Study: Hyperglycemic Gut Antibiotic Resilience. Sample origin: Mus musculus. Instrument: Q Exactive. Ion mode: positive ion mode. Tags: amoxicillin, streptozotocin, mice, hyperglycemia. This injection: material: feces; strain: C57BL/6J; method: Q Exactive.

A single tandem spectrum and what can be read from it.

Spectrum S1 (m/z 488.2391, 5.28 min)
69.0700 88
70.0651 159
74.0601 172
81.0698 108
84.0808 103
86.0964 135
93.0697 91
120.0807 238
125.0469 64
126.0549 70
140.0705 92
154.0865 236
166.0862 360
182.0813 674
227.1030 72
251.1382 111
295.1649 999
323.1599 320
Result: Ion formula probably C25H34N3O7+. Confidence 0.69.
Peaks: 69.0700 = C5H9+; 70.0651 = C4H8N+; 74.0601 = C3H8NO+; 81.0698 = C6H9+; 84.0808 = C5H10N+; 86.0964 = C5H12N+; 93.0697 = C7H9+; 120.0807 = C8H10N+; 126.0549 = C6H8NO2+; 140.0705 = C7H10NO2+; 154.0865 = C8H12NO2+; 166.0862 = C9H12NO2+; 182.0813 = C9H12NO3+; 227.1030 = C10H15N2O4+; 251.1382 = C13H19N2O3+; 295.1649 = C15H23N2O4+; 323.1599 = C16H23N2O5+
